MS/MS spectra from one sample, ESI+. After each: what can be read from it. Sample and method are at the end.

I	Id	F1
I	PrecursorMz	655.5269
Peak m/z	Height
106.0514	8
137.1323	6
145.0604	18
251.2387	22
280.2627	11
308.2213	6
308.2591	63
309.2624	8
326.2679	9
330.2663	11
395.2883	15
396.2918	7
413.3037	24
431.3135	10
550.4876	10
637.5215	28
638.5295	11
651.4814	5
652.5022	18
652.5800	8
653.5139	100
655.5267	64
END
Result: Peaks explained: 431.3135 C22H43N2O6+, 308.2591 C19H34NO2+, 280.2627 C18H34NO+, 145.0604 C5H9N2O3+. Ion C37H71N2O7+, likely [M+H]+ of C37H70N2O7; structure open. RT 13.2 min.

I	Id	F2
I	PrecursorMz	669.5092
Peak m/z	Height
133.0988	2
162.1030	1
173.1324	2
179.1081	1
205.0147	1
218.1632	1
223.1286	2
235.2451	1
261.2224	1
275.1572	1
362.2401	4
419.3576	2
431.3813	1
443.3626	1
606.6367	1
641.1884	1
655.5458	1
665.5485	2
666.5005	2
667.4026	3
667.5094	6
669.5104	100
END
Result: Ion formula probably C42H69O6+. This scan alone may not settle the call. RT 13.3 min.

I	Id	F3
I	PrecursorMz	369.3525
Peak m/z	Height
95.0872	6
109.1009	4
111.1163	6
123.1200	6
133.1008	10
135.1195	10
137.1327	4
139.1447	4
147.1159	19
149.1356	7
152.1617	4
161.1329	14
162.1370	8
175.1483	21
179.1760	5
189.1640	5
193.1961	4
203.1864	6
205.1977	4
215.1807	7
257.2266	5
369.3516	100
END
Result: Main product ions: 175.1483 C13H19+, 161.1329 C12H17+. [M+H-H2O]+ of C27H46O; a weak lead is Cholesterol, CC(C)CCCC(C)C1CCC2C3CC=C4CC(O)CCC4(C)C3CCC12C or something close to it. RT 13.3 min.

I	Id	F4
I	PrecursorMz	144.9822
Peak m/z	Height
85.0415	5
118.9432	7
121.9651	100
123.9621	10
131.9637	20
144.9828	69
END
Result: Likely inorganic or metal-containing ion. (p = 0.80). RT 13.1 min.

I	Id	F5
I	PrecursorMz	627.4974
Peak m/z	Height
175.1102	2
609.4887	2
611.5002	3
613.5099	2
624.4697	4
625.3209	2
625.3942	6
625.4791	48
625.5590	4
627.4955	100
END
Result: Ion formula probably C40H67O5+. This scan alone may not settle the call. RT 13.1 min.

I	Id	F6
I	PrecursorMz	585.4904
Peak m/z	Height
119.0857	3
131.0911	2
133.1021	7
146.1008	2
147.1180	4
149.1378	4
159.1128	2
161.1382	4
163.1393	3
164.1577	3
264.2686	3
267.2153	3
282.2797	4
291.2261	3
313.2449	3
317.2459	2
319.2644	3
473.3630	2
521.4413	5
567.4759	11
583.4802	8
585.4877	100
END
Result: Ion formula probably C38H65O4+. This scan alone may not settle the call. RT 13.3 min.

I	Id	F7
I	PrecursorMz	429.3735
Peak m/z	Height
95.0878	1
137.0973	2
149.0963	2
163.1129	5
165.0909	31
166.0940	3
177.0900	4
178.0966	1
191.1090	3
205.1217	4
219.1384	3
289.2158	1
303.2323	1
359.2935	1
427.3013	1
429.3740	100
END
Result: Composition C29H49O2+; not identified further. This scan alone may not settle the call. (p = 0.97). RT 13.0 min.

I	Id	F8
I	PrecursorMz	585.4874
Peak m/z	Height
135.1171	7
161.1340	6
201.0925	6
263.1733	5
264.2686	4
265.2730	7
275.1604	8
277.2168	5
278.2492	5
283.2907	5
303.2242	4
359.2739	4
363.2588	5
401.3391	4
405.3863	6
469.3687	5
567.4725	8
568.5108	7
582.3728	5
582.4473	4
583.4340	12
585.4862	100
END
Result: Assigned ions: 469.3687 C31H49O3+, 277.2168 C18H29O2+, 135.1171 C10H15+. Ion formula probably C38H65O4+. RT 13.2 min.

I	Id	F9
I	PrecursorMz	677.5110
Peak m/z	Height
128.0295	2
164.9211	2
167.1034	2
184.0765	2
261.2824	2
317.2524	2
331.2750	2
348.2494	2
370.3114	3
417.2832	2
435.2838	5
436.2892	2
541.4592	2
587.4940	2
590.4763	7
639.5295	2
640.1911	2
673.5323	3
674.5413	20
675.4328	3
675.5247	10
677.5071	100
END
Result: Ion formula probably C37H70N2NaO7+. This scan alone may not settle the call. RT 13.2 min.

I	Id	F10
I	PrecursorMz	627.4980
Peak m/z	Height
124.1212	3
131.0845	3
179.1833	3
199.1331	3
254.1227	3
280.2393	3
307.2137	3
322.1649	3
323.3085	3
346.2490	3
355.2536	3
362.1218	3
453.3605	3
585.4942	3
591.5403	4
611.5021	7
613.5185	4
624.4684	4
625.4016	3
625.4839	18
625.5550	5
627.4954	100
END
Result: Ion formula probably C40H67O5+. RT 13.3 min.

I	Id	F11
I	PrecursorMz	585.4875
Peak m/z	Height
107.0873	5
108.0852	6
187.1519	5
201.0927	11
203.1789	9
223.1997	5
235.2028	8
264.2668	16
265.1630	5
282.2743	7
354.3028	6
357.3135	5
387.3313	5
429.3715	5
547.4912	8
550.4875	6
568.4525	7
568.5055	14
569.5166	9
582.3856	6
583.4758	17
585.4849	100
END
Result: Composition C38H65O4+; not identified further. This scan alone may not settle the call. RT 13.2 min.

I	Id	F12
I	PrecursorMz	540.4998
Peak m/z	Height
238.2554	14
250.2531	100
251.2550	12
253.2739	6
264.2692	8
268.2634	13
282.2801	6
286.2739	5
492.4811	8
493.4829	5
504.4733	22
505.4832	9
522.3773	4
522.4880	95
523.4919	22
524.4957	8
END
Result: Precursor loses H2O to 522.4880. Ion formula probably C33H66NO4+. This scan alone may not settle the call. (p = 0.83). RT 13.0 min.

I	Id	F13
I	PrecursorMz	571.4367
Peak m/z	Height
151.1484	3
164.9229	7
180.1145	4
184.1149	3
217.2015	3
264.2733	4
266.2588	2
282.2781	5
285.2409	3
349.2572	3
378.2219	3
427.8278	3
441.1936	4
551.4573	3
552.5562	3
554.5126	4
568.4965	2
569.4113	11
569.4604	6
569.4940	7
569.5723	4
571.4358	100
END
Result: Small ions: 151.1484 C11H19+. RT 13.0 min.

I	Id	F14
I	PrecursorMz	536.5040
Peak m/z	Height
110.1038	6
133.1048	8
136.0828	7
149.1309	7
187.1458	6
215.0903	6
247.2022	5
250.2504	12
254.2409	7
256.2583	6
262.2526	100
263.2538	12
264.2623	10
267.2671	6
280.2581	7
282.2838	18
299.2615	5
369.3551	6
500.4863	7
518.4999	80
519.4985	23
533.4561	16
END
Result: Composition C34H66NO3+; not identified further. This scan alone may not settle the call. RT 13.2 min.

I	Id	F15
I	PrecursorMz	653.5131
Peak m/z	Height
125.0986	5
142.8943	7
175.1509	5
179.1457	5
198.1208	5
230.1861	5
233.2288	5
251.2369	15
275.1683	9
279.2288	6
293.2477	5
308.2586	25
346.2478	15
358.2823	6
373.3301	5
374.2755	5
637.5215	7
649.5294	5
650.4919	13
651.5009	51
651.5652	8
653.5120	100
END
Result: Formula candidates: C34H73N2O7S+ (68% of fragment height). RT 13.3 min.

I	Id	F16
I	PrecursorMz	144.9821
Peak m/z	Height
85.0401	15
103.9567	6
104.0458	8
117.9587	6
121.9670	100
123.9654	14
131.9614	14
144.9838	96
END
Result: Likely inorganic or metal-containing ion. (p = 0.80). RT 13.0 min.

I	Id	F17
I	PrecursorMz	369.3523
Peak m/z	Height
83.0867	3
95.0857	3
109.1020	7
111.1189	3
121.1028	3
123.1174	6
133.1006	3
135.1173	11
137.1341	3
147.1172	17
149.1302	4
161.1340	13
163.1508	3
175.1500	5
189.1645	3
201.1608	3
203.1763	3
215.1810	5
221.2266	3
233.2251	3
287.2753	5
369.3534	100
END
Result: Composition C27H45+; not identified further. This scan alone may not settle the call. RT 13.3 min.

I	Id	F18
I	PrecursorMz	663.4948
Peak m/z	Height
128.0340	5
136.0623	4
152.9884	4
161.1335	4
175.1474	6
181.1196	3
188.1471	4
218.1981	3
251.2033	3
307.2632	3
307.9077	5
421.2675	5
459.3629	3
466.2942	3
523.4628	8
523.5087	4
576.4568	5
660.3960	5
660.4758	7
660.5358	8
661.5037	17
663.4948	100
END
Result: Composition C36H72O8P+; not identified further. This scan alone may not settle the call. RT 12.9 min.

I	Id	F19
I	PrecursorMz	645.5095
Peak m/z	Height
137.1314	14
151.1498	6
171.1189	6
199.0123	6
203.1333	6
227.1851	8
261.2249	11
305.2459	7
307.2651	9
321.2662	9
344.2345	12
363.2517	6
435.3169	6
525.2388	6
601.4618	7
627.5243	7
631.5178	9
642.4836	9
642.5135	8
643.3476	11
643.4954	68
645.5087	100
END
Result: Main product ions: 363.2517 C22H35O4+, 307.2651 C20H35O2+. Ion formula probably C40H69O6+. RT 13.3 min.

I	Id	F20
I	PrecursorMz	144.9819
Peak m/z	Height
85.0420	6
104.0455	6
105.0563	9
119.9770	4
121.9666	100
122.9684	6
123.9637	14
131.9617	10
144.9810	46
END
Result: Likely inorganic or metal-containing ion. (p = 0.80). RT 13.1 min.

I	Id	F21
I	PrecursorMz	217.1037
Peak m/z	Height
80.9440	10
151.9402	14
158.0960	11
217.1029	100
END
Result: Likely inorganic or metal-containing ion. This scan alone may not settle the call. (p = 0.72). RT 13.1 min.

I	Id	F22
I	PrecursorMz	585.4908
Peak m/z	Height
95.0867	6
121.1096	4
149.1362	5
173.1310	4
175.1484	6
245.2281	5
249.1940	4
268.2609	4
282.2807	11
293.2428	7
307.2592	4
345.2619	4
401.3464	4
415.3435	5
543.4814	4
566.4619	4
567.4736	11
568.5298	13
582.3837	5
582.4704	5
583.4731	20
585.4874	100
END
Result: Precursor loses C2H2O to 543.4814. Composition C38H65O4+; not identified further. This scan alone may not settle the call. RT 13.3 min.

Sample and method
Sample origin: Mus musculus
Mass spectrometer: maXis
Preparation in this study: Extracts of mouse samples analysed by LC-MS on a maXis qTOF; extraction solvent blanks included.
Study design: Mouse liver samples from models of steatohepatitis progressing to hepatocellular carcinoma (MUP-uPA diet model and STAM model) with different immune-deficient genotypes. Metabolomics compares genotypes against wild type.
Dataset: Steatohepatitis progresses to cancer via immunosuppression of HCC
Keywords: HCC, NAFLD, NASH
MassIVE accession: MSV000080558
